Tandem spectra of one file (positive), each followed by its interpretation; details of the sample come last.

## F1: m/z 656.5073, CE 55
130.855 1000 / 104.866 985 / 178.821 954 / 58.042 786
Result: Likely inorganic or metal-containing ion. RT 0.1 min.

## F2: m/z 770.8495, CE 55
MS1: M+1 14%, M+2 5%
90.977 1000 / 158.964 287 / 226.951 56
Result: Reads as salt cluster ion (C11H11O22Na12+). RT 0.7 min.

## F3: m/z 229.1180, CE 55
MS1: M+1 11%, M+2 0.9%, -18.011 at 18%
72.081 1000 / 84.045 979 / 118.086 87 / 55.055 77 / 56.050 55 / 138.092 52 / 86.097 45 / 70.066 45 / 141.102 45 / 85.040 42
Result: Ion C10H17N2O4+, likely [M+H]+ of C10H16N2O4; structure open. Class: Carboxylic acids and derivatives. RT 2.1 min.
Peak formulas, by exact mass: 141.102 C7H13N2O+ loss of C3H4O3 | 138.092 C8H12NO+ loss of C2H5NO3 | 118.086 C5H12NO2+ | 86.097 C5H12N+ | 85.040 C3H5N2O+ | 84.045 C4H6NO+ | 72.081 C4H10N+ | 70.066 C4H8N+ | 56.050 C3H6N+ | 55.055 C4H7+
Ranked candidates: H-glu-val-oh, CC(C)C(NC(=O)C(N)CCC(=O)O)C(=O)O as [M+H-H2O]+ (7%) | 3-(3,6-dioxo-5-propan-2-ylpiperazin-2-yl)propanoic acid, CC(C)C1NC(=O)C(CCC(=O)O)NC1=O as [M+H]+ (5%) | Pyroglutamylvaline, CC(C)C(NC(=O)C1CCC(=O)N1)C(=O)O as [M+H]+ (4%) | not listed (84%)

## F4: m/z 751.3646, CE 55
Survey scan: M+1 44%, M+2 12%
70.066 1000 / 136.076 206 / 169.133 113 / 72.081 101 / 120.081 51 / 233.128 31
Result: [M+H]+ of C38H50N6O10; a weak lead is CC(C)C(NC(=O)C1CCCN1C(=O)C(N)Cc1ccc(O)cc1)C(=O)NC(CCC(=O)O)C(=O)N1CCCC1C(=O)NC(Cc1ccccc1)C(=O)O or something close to it. Class: Carboxylic acids and derivatives. RT 4.5 min.
Peak formulas, by exact mass: 169.133 C9H17N2O+ | 136.076 C8H10NO+ | 120.081 C8H10N+ | 72.081 C4H10N+ | 70.066 C4H8N+
Ranked candidates for C38H50N6O10 [M+H]+: CC(C)C(NC(=O)C1CCCN1C(=O)C(N)Cc1ccc(O)cc1)C(=O)NC(CCC(=O)O)C(=O)N1CCCC1C(=O)NC(Cc1ccccc1)C(=O)O (60%) | not listed (40%)

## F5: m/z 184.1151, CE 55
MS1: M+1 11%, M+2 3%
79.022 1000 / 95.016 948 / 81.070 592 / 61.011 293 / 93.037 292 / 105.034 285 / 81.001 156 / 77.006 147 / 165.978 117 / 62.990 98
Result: Small ions: 81.070 C6H9+. No formula scored well. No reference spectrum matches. RT 5.8 min.

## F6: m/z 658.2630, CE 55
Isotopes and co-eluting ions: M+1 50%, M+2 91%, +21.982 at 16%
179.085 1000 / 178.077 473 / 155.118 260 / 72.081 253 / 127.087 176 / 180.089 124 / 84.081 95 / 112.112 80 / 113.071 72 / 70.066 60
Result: Small ions: 155.118 C8H15N2O+, 127.087 C6H11N2O+, 113.071 C5H9N2O+, 112.112 C7H14N+, 84.081 C5H10N+. No formula scored well. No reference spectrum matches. RT 6.8 min.

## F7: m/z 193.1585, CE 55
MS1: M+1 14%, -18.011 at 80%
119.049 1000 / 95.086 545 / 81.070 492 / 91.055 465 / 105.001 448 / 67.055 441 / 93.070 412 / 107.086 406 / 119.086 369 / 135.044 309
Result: The ion is C13H21O+. RT 7.5 min.
Peak formulas, by exact mass: 119.086 C9H11+ loss of C4H10O | 107.086 C8H11+ loss of C5H10O | 95.086 C7H11+ loss of C6H10O | 93.070 C7H9+ | 91.055 C7H7+ | 81.070 C6H9+ | 67.055 C5H7+

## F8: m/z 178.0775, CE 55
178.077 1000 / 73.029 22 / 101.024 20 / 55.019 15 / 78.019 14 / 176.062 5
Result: No formula scored well. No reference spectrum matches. The spectrum may be mixed. RT 7.8 min.

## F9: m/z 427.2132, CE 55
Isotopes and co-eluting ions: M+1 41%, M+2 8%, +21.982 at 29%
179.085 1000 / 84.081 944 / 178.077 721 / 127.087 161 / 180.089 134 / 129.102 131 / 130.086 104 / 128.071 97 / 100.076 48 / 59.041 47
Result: Small ions: 130.086 C6H12NO2+, 129.102 C6H13N2O+, 128.071 C6H10NO2+, 127.087 C6H11N2O+, 84.081 C5H10N+. Often a marker: 84.081 (lysine or pipecolate immonium); isomers are possible. No formula scored well. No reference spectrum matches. RT 7.9 min.

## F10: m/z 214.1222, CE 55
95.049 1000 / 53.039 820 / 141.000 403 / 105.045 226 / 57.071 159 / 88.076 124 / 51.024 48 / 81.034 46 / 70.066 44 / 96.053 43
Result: Small ions: 95.049 C6H7O+, 88.076 C4H10NO+. No formula scored well. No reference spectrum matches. The spectrum may be mixed. RT 8.0 min.

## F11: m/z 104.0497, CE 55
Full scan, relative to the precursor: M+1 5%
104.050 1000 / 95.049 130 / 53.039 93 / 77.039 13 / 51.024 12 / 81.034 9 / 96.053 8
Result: The ion is C7H6N+. RT 8.1 min.

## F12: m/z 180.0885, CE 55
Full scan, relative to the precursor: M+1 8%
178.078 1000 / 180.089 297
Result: The ion is C14H11+. What was isolated is the M+1 isotope of that ion. RT 8.6 min.

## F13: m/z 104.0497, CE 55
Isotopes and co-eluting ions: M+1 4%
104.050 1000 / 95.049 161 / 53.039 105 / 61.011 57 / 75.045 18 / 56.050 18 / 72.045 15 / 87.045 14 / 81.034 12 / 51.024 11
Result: The ion is C7H6N+. RT 8.9 min.

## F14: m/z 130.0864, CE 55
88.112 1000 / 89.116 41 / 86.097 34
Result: Best ion formula, uncertain: C6H12NO2+. The call may need more than this one scan. Much of the strong signal is not assigned to this ion. The spectrum may be mixed. RT 9.4 min.

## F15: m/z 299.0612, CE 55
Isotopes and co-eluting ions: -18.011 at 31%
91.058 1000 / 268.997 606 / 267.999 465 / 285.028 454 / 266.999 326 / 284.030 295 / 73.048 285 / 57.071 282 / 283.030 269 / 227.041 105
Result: No formula scored well. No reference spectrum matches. RT 10.2 min.

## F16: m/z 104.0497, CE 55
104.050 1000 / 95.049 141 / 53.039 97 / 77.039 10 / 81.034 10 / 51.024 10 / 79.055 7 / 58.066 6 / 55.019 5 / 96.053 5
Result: The ion is C7H6N+. RT 10.2 min.

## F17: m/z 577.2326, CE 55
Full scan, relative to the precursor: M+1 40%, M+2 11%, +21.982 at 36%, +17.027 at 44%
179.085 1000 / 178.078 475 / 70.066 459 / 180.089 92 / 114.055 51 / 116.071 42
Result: [M+H]+ of C35H32N2O6; best candidate, uncertain: 2,5-bis(9H-fluoren-9-ylmethoxycarbonylamino)pentanoic acid, O=C(NCCCC(NC(=O)OCC1c2ccccc2-c2ccccc21)C(=O)O)OCC1c2ccccc2-c2ccccc21. Class: Fluorenes. RT 10.5 min.
Peak formulas, by exact mass: 179.085 C14H11+ | 178.078 C14H10+• | 116.071 C5H10NO2+ | 114.055 C5H8NO2+ | 70.066 C4H8N+
Ranked candidates for C35H32N2O6 [M+H]+: 2,5-bis(9H-fluoren-9-ylmethoxycarbonylamino)pentanoic acid, O=C(NCCCC(NC(=O)OCC1c2ccccc2-c2ccccc21)C(=O)O)OCC1c2ccccc2-c2ccccc21 (68%) | NCCCC(C(=O)O)N(C(=O)OCC1c2ccccc2-c2ccccc21)C(=O)OCC1c2ccccc2-c2ccccc21 (3%) | not listed (29%)

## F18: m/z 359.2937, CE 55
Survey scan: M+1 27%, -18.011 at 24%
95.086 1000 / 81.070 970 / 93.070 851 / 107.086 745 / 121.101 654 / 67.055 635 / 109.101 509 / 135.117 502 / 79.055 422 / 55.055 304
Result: [M+H-H2O]+ of C24H40O3; best candidate, uncertain: Lithocholic acid, CC(CCC(=O)O)C1CCC2C3CCC4CC(O)CCC4(C)C3CCC12C. Class: Steroids and steroid derivatives. RT 10.6 min.
Peak formulas, by exact mass: 135.117 C10H15+ | 121.101 C9H13+ | 109.101 C8H13+ | 107.086 C8H11+ | 95.086 C7H11+ | 93.070 C7H9+ | 81.070 C6H9+ | 79.055 C6H7+ | 67.055 C5H7+ | 55.055 C4H7+
Ranked candidates for C24H40O3 [M+H-H2O]+: Lithocholic acid, CC(CCC(=O)O)C1CCC2C3CCC4CC(O)CCC4(C)C3CCC12C (59%) | CC(CCC(=O)O)C1CCC2C3CCC4CCCC(O)C4(C)C3CCC12C (4%) | 7alpha-Hydroxy-5beta-cholan-24-oic Acid, CC(CCC(=O)O)C1CCC2C3C(O)CC4CCCCC4(C)C3CCC12C (3%) | not listed (34%)

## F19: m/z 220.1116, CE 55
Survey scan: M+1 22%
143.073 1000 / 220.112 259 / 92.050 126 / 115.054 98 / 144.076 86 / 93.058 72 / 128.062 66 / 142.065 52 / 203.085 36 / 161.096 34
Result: [M+H]+ of C16H13N; best candidate, uncertain: N-Phenyl-1-naphthylamine, c1ccc(Nc2cccc3ccccc23)cc1. Class: Naphthalenes. RT 10.6 min.
Peak formulas, by exact mass: 220.112 C16H14N+ (precursor) | 143.073 C10H9N+• | 142.065 C10H8N+ loss of C6H6 | 115.054 C9H7+ | 92.050 C6H6N+
Ranked candidates for C16H13N [M+H]+: N-Phenyl-1-naphthylamine, c1ccc(Nc2cccc3ccccc23)cc1 (57%) | N-Phenyl-2-naphthylamine, c1ccc(Nc2ccc3ccccc3c2)cc1 (28%) | C1=CC(=CNc2ccc3ccccc3c2)C=C1 (4%) | not listed (11%)

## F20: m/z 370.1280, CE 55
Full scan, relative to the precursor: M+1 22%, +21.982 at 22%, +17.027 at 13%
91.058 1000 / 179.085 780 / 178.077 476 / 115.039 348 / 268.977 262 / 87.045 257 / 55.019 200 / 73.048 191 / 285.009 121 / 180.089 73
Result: Small ions: 115.039 C5H7O3+, 87.045 C4H7O2+. No formula scored well. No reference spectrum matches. RT 11.5 min.

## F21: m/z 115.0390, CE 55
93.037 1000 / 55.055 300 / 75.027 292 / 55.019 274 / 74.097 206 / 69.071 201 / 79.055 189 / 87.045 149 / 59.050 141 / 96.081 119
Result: Best ion formula, uncertain: C5H7O3+. The call may need more than this one scan. The spectrum may be mixed. RT 11.8 min.

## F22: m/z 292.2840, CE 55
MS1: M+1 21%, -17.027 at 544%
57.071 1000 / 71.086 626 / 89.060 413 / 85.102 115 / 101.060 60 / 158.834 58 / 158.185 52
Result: Ion C16H38NO3+, likely [M+NH4]+ of C16H34O3; structure open. Class: Organooxygen compounds. RT 12.3 min.
Peak formulas, by exact mass: 101.060 C5H9O2+ | 85.102 C6H13+ | 71.086 C5H11+ | 57.071 C4H9+
Ranked candidates for C16H34O3 [M+NH4]+: 2-(2-dodecoxyethoxy)ethanol, CCCCCCCCCCCCOCCOCCO (46%) | 2-[2-(10-methylundecoxy)ethoxy]ethanol, CC(C)CCCCCCCCCOCCOCCO (4%) | 2-[2-(9-methylundecoxy)ethoxy]ethanol, CCC(C)CCCCCCCCOCCOCCO (3%) | not listed (47%)

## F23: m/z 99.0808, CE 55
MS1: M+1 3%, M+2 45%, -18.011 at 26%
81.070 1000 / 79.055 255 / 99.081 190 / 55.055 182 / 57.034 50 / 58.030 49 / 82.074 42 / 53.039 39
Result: Ion C6H11O+, likely [M+H]+ of C6H10O; structure open. RT 12.5 min.
Peak formulas, by exact mass: 99.081 C6H11O+ (precursor) | 81.070 C6H9+ loss of H2O | 57.034 C3H5O+ loss of C3H6 | 55.055 C4H7+ loss of C2H4O
Ranked candidates for C6H10O [M+H]+: Cyclohexanone, O=C1CCCCC1 (25%) | 3-methylcyclopentanone, CC1CCC(=O)C1 (8%) | 4-hexen-3-one, CC=CC(=O)CC (7%) | not listed (60%)

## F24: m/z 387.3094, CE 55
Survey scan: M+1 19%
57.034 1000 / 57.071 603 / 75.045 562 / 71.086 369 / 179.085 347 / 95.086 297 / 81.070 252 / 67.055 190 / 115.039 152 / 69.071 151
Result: Ion C22H43O5+, likely [M+H]+ of C22H42O5; structure open. RT 12.6 min.
Peak formulas, by exact mass: 115.039 C5H7O3+ | 95.086 C7H11+ | 81.070 C6H9+ | 75.045 C3H7O2+ | 71.086 C5H11+ | 69.071 C5H9+ | 67.055 C5H7+ | 57.071 C4H9+ | 57.034 C3H5O+

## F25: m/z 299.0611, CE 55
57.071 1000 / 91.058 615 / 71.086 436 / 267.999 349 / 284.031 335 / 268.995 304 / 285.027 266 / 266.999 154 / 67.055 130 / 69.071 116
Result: No formula scored well. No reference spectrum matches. RT 13.3 min.

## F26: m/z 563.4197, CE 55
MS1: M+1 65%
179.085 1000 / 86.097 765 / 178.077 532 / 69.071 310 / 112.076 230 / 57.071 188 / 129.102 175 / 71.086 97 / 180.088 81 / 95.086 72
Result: Small ions: 129.102 C6H13N2O+, 112.076 C6H10NO+, 95.086 C7H11+, 86.097 C5H12N+. Often a marker: 86.097 (leucine or isoleucine immonium); isomers are possible. No formula scored well. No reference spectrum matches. RT 13.9 min.

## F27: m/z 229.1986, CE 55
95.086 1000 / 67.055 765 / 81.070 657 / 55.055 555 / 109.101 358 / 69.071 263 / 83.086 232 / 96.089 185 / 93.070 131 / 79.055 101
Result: The ion is C13H26NO2+. What was isolated is the M+1 isotope of that ion. RT 14.0 min.

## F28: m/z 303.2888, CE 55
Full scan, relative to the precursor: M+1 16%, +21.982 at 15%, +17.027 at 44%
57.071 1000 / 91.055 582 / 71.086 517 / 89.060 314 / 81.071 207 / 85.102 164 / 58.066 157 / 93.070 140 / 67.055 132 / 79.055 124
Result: [M+H]+ of C18H38O3; a weak lead is 2-(2-tetradecoxyethoxy)ethanol, CCCCCCCCCCCCCCOCCOCCO or something close to it. RT 14.2 min.
Peak formulas, by exact mass: 93.070 C7H9+ | 85.102 C6H13+ | 81.071 C6H9+ | 79.055 C6H7+ | 71.086 C5H11+ | 67.055 C5H7+ | 57.071 C4H9+
Ranked candidates for C18H38O3 [M+H]+: 2-(2-tetradecoxyethoxy)ethanol, CCCCCCCCCCCCCCOCCOCCO (61%) | not listed (39%)

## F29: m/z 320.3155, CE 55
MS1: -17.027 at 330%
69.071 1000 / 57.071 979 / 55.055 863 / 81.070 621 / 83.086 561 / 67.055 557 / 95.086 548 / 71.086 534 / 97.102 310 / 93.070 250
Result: Ion C18H42NO3+, likely [M+NH4]+ of C18H38O3; structure open. This scan alone may not settle the call. RT 14.3 min.
Peak formulas, by exact mass: 97.102 C7H13+ | 95.086 C7H11+ | 93.070 C7H9+ | 83.086 C6H11+ | 81.070 C6H9+ | 71.086 C5H11+ | 69.071 C5H9+ | 67.055 C5H7+ | 57.071 C4H9+ | 55.055 C4H7+
Ranked candidates for C18H38O3 [M+NH4]+: 1-(1-dodecoxypropan-2-yloxy)propan-2-ol, CCCCCCCCCCCCOCC(C)OCC(C)O (19%) | not listed (81%)

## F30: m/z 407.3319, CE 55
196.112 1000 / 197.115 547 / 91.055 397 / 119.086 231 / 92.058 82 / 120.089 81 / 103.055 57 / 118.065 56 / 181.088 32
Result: Small ions: 119.086 C9H11+, 118.065 C8H8N+, 103.055 C8H7+, 91.055 C7H7+. Often a marker: 91.055 (benzyl or tropylium); isomers are possible. No formula scored well. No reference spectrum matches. The spectrum may be mixed. RT 14.8 min.

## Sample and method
Listed for the study as a whole: Human (Intestinal bacteria), Mouse (Intestinal bacteria), Bacteroides (B.fragilis and B.thetaiotaomicron)
Instrument: Thermo Q-Exactive HF
Run details: material: microbial cells; treatment: 13C-labelled inulin tracer; method: Fmoc-derivatization-LC-HRMS; time: 24 h; sample source: Human feces
Dataset: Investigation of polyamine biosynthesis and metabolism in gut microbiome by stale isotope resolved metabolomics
